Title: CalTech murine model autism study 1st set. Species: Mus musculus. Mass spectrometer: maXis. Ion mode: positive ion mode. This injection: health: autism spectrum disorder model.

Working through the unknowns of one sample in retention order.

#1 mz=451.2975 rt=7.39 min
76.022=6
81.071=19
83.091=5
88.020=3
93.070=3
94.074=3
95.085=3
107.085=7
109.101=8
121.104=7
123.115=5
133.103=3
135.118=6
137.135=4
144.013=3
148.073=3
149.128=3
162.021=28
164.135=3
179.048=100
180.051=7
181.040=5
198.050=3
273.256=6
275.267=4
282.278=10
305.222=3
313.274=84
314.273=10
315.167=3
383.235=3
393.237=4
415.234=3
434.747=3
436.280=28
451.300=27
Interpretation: Low-mass fragments fit 109.101 C8H13+, 107.085 C8H11+. Formula candidates: C25H43N2O3S+ (57% of fragment height). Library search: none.

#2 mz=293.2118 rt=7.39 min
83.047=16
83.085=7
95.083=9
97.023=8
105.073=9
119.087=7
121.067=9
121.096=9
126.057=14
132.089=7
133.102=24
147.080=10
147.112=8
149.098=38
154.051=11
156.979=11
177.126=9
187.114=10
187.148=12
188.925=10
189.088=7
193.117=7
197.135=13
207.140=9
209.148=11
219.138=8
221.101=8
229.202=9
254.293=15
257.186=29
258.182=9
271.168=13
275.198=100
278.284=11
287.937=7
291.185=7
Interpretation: Low-mass fragments fit 83.085 C6H11+. Formula: undetermined. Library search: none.

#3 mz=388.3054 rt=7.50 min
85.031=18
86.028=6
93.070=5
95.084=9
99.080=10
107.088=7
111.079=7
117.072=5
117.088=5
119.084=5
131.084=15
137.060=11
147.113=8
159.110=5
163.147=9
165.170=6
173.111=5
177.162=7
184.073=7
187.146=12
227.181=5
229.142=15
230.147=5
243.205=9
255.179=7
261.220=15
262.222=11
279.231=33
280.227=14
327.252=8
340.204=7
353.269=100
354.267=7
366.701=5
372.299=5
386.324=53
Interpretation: Neutral losses: H2O + NH3 to 353.269. Tentative composition C21H42NO5+.

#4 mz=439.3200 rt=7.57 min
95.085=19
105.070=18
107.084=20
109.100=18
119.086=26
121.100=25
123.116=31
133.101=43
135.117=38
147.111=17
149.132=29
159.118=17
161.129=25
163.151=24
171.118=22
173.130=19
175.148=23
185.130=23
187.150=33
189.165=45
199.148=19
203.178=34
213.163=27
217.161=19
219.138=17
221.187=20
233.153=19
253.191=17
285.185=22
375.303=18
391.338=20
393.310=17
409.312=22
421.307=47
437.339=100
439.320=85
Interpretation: Neutral losses: CH2O2 + H2O to 375.303. The ion is C29H43O3+.

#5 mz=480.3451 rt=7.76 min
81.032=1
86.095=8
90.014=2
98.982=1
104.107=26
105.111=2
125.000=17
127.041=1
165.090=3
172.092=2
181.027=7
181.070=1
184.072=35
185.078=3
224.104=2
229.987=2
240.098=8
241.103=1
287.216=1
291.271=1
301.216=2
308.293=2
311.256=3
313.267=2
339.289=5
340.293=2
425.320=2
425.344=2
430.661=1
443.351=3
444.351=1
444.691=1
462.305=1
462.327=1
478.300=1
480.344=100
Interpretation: Ion C24H51NO6P+, likely [M+H]+ of C24H50NO6P; structure open. Class: Glycerophospholipids.

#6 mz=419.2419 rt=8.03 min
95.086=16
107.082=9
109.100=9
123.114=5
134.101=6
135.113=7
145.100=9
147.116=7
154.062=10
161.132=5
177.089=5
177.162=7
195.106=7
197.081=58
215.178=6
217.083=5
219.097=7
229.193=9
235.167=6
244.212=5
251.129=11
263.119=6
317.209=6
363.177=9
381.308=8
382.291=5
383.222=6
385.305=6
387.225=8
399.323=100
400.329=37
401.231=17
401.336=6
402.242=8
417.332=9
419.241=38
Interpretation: Neutral losses: H2O to 401.231. Tentative composition C24H35O6+.

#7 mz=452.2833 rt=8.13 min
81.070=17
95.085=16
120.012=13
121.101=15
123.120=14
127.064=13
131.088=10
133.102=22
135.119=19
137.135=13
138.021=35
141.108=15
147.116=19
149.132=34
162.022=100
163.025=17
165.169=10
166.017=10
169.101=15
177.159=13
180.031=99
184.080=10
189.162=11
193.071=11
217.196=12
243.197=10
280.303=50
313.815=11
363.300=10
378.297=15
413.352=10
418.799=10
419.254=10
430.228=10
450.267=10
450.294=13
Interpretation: Low-mass fragments fit 169.101 C13H13+, 149.132 C11H17+, 147.116 C11H15+, 121.101 C9H13+, 95.085 C7H11+, 81.070 C6H9+. Formula: undetermined. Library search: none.

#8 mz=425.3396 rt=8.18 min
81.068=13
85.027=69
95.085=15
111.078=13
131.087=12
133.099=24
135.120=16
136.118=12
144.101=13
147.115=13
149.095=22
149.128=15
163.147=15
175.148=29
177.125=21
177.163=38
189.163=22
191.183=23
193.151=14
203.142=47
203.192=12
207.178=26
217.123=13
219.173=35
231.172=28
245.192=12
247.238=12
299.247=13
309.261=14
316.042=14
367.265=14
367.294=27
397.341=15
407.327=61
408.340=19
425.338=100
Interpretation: Tentative composition C29H45O2+.
